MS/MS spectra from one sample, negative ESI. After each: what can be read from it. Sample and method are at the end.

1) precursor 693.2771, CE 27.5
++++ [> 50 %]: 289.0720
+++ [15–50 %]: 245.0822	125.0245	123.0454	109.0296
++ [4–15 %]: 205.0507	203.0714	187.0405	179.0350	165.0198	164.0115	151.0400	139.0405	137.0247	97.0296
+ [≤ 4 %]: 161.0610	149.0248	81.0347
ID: Candidate ion formulas, none certain: C34H45O15-, score 0.85. Top candidate: [M-H]- of C34H46O15. Under C34H45O15-: peaks explained: 289.0720 C15H13O6-, 245.0822 C14H13O4-, 205.0507 C11H9O4-, 203.0714 C12H11O3-, 187.0405 C11H7O3-, 179.0350 C9H7O4-, 165.0198 C8H5O4-, 151.0400 C8H7O3-, 139.0405 C7H7O3-, 137.0247 C7H5O3-, 125.0245 C6H5O3-, 123.0454 C7H7O2-, 109.0296 C6H5O2-, 97.0296 C5H5O2-.

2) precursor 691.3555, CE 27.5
++++ [> 50 %]: 397.1356 [C15H25O12-]	293.2127 [C18H29O3-]
+++ [15–50 %]: 415.1459 [C15H27O13-]	275.2020 [C18H27O2-]	235.1705 [C15H23O2-]	101.0246 [C4H5O3-]	89.0244 [C3H5O3-]	71.0139 [C3H3O2-]	59.0139 [C2H3O2-]
++ [4–15 %]: 235.0819 [C9H15O7-]	179.0563 [C6H11O6-]	125.0247 [C6H5O3-]	119.0354 [C4H7O4-]	113.0245 [C5H5O3-]	87.0088 [C3H3O3-]	85.0296 [C4H5O2-]	73.0295 [C3H5O2-]	61.9885
ID: Tentative composition C33H55O15-.

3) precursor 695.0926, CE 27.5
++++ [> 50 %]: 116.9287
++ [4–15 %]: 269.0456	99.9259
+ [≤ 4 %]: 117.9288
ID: Reads as inorganic or metal-containing ion.

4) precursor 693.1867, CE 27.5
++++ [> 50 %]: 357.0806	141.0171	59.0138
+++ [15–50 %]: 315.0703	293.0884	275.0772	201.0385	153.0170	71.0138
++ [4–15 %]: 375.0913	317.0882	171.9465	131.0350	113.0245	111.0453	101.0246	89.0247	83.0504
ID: Tentative composition C28H37O20-.

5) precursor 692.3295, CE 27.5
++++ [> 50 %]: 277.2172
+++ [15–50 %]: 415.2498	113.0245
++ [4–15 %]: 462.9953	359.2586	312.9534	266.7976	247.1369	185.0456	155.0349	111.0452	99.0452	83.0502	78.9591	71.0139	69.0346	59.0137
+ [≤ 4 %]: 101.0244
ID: Candidate ion formulas, none certain: C35H50NO13-, score 0.64. Top candidate: [M-H]- of C35H51NO13. Under C35H50NO13-: assigned ions: 415.2498 C25H35O5-, 359.2586 C23H35O3-, 277.2172 C18H29O2-, 185.0456 C8H9O5-, 155.0349 C7H7O4-, 113.0245 C5H5O3-, 111.0452 C6H7O2-, 99.0452 C5H7O2-, 83.0502 C5H7O-, 71.0139 C3H3O2-, 69.0346 C4H5O-, 59.0137 C2H3O2-.

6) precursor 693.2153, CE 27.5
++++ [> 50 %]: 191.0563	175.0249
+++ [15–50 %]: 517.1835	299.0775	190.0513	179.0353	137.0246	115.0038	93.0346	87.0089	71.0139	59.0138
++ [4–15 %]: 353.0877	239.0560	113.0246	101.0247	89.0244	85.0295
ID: Candidate ion formulas, none certain: C31H37N2O16-, score 0.60. Top candidate: [M-H]- of C31H38N2O16. Under C31H37N2O16-: assigned ions: 517.1835 C25H29N2O10-, 353.0877 C16H17O9-, 299.0775 C13H15O8-, 239.0560 C11H11O6-, 191.0563 C7H11O6-, 190.0513 C10H8NO3-, 179.0353 C9H7O4-, 175.0249 C6H7O6-, 137.0246 C7H5O3-, 115.0038 C4H3O4-, 113.0246 C5H5O3-, 101.0247 C4H5O3-, 93.0346 C6H5O-, 89.0244 C3H5O3-, 87.0089 C3H3O3-, 85.0295 C4H5O2-, 71.0139 C3H3O2-, 59.0138 C2H3O2-. Neutral losses: C6H8O6 to 517.1835.

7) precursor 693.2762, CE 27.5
++++ [> 50 %]: 329.1395 [C19H21O5-]
+++ [15–50 %]: 175.0765 [C11H11O2-]	160.0531 [C10H8O2-•]
++ [4–15 %]: 503.1931 [C26H31O10-]	359.1510 [C20H23O6-]	192.0798	178.0637 [C10H10O3-•]	177.0556 [C10H9O3-]	161.0608 [C10H9O2-]	159.0452 [C10H7O2-]	59.0139 [C2H3O2-]
+ [≤ 4 %]: 330.1437	193.0878	173.0609	164.0481	139.0402	121.0298	114.9343
ID: Ion C34H45O15-, likely [M-H]- of C34H46O15; structure open.

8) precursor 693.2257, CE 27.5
++++ [> 50 %]: 137.0246 [C7H5O3-]
+++ [15–50 %]: 341.0878 [C15H17O9-]	299.0775 [C13H15O8-]	179.0352 [C9H7O4-]	93.0347 [C6H5O-]	59.0139 [C2H3O2-]
++ [4–15 %]: 239.0561 [C11H11O6-]	191.0565 [C7H11O6-]	136.0167	113.0247 [C5H5O3-]	101.0246 [C4H5O3-]	89.0245 [C3H5O3-]	71.0138 [C3H3O2-]
+ [≤ 4 %]: 151.0404	135.0453	119.0355	85.0661	85.0296
ID: Tentative composition C29H41O19-.

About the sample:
Organism listed for the study: Clematis chinensis
MS platform: Q Exactive
Title: Reference metabolome of Clematis chinensis, several tissues, redundant spectra removed
